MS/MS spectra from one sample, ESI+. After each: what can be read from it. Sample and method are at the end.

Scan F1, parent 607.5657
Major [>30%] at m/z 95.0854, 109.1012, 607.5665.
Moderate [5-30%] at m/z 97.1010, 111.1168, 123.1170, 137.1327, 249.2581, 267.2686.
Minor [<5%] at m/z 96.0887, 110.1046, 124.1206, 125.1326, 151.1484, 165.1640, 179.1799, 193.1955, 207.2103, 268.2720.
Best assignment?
Ion formula C39H75O4+; adduct and structure open. Class: Glycerolipids. Estimated probability 1.00. It comes off at 3912 s.
Peaks: 607.5665: C39H75O4+ (precursor) | 267.2686: C18H35O+ | 249.2581: C18H33+ | 165.1640: C12H21+ | 151.1484: C11H19+ | 137.1327: C10H17+ | 125.1326: C9H17+ | 123.1170: C9H15+ | 111.1168: C8H15+ | 109.1012: C8H13+ | 97.1010: C7H13+ | 95.0854: C7H11+

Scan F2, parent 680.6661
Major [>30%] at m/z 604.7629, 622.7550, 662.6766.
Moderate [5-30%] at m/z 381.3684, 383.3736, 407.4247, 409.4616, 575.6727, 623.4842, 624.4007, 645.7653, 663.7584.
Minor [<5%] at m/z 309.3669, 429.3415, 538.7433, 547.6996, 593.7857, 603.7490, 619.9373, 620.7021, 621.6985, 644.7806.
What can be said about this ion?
Reads as inorganic or metal-containing ion. Estimated probability 0.65. It comes off at 3829 s.

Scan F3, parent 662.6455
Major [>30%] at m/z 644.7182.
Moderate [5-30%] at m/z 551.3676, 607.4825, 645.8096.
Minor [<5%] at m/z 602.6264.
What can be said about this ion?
Reads as inorganic or metal-containing ion. Estimated probability 0.65. It comes off at 3885 s.

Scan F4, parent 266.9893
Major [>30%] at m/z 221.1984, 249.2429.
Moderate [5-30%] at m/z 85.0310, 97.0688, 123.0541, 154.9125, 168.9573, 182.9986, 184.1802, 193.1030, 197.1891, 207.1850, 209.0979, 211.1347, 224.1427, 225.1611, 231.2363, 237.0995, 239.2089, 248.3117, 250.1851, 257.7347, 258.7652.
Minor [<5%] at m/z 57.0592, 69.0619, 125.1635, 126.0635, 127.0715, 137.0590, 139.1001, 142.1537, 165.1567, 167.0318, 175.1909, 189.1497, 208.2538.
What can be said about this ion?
Reads as inorganic or metal-containing ion. This scan alone may not settle the call. Estimated probability 0.78. It comes off at 3902 s.

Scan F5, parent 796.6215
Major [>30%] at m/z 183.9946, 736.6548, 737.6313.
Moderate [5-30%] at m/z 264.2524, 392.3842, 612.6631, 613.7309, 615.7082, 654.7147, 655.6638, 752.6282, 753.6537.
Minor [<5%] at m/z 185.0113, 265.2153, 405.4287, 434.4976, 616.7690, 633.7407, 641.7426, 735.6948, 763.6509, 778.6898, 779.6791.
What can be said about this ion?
Tentatively the lipid PC 38:2 (C46H88NO8P, [M+H-H2O]+). Estimated probability 0.64. It comes off at 3868 s.
Peaks: 752.6282: C45H87NO5P+ loss of CO2 | 655.6638: C45H85NO+•

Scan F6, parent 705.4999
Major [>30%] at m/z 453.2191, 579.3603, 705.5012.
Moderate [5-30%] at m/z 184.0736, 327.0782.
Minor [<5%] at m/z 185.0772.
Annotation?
Ion formula probably C45H70O4P+. This scan alone may not settle the call. Estimated probability 0.68. It comes off at 3896 s.
Structure candidates for C45H69O4P [M+H]+, most likely first: tris(4-nonylphenyl) phosphate, CCCCCCCCCc1ccc(OP(=O)(Oc2ccc(CCCCCCCCC)cc2)Oc2ccc(CCCCCCCCC)cc2)cc1, p=0.05 | tris(2-nonylphenyl) phosphate, CCCCCCCCCc1ccccc1OP(=O)(Oc1ccccc1CCCCCCCCC)Oc1ccccc1CCCCCCCCC, p=0.05 | other, p=0.90
Peaks: 705.5012: C45H70O4P+ (precursor) | 579.3603: C36H52O4P+ loss of C9H18 | 453.2191: C27H34O4P+ | 327.0782: C18H16O4P+

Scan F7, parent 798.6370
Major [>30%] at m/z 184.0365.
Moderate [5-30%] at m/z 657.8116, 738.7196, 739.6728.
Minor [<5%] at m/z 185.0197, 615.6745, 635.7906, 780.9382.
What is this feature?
Probably PC O-38:3, C46H88NO7P, as [M+H]+. Estimated probability 0.72. It comes off at 3881 s.
Peaks: 184.0365: C4H11NO5P+

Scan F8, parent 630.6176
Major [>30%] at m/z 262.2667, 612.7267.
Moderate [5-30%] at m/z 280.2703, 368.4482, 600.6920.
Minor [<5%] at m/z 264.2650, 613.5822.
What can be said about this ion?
Ion formula probably C42H80NO2+. This scan alone may not settle the call. Some main peaks are unassigned, so the spectrum may be mixed. It comes off at 3889 s.

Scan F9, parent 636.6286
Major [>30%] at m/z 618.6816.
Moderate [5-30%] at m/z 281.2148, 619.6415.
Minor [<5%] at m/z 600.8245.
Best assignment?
Ion formula probably C41H82NO3+. Some main peaks are unassigned, so the spectrum may be mixed. It comes off at 3888 s.

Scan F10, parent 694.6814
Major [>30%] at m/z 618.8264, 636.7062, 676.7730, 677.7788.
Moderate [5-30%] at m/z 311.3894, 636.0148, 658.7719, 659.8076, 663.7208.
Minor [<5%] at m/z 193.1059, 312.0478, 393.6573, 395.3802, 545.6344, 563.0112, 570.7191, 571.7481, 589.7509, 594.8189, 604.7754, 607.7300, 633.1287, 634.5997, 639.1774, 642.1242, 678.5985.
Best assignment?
Reads as inorganic or metal-containing ion. Estimated probability 0.65. It comes off at 3890 s.

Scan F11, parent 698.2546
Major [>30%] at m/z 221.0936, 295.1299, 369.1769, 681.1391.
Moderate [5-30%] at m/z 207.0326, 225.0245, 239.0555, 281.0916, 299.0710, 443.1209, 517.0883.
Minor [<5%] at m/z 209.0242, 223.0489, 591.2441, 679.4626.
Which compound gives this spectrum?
Reads as siloxane background ion. This scan alone may not settle the call. Estimated probability 0.93. It comes off at 3823 s.

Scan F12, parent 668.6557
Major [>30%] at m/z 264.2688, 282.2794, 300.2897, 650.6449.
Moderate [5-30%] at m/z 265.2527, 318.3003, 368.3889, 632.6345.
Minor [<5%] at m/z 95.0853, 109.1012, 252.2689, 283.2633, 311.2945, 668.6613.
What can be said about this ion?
Probably Cer 42:0;O3, C42H85NO4, as [M+H]+. Estimated probability 0.72. It comes off at 3878 s.
Peaks: 668.6613: C42H86NO4+ (precursor) | 650.6449: C42H84NO3+ loss of H2O | 632.6345: C42H82NO2+ loss of 2 H2O | 368.3889: C24H50NO+ | 318.3003: C18H40NO3+ | 300.2897: C18H38NO2+ | 282.2794: C18H36NO+ | 265.2527: C18H33O+ | 264.2688: C18H34N+ | 252.2689: C17H34N+

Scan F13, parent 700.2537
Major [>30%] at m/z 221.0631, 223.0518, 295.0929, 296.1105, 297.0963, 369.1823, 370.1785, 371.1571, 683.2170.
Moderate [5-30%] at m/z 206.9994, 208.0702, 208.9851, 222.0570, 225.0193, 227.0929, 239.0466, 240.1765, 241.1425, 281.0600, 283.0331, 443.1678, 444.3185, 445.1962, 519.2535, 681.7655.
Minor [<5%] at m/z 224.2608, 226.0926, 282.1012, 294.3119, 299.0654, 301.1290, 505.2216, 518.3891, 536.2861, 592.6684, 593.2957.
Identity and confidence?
Reads as siloxane background ion. This scan alone may not settle the call. Estimated probability 0.93. It comes off at 3826 s.

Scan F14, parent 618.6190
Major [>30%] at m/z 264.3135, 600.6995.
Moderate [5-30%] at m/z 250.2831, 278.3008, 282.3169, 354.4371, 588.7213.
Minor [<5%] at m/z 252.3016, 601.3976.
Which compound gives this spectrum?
Ion formula C41H80NO2+; adduct and structure open. This scan alone may not settle the call. Some main peaks are unassigned, so the spectrum may be mixed. It comes off at 3884 s.

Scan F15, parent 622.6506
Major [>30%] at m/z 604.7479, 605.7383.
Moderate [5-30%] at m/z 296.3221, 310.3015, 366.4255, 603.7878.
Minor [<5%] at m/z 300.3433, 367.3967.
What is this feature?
Reads as inorganic or metal-containing ion. Estimated probability 0.80. It comes off at 3899 s.

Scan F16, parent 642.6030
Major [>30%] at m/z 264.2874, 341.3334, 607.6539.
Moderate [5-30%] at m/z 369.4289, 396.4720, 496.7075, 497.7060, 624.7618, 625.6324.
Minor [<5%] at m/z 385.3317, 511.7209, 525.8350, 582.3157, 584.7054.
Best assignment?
Ion formula probably C39H80NO5+. Some main peaks are unassigned, so the spectrum may be mixed. It comes off at 3913 s.

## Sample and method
Organism: Homo sapiens
Acquired on: LTQ Orbitrap Velos
Sample metadata: material: primary lung fibroblasts; method: lipidomics LC-MS/MS, positive mode, HSS T3, LTQ Orbitrap Velos; time: 36 h; treatment: icMERS-CoV infection
Dataset: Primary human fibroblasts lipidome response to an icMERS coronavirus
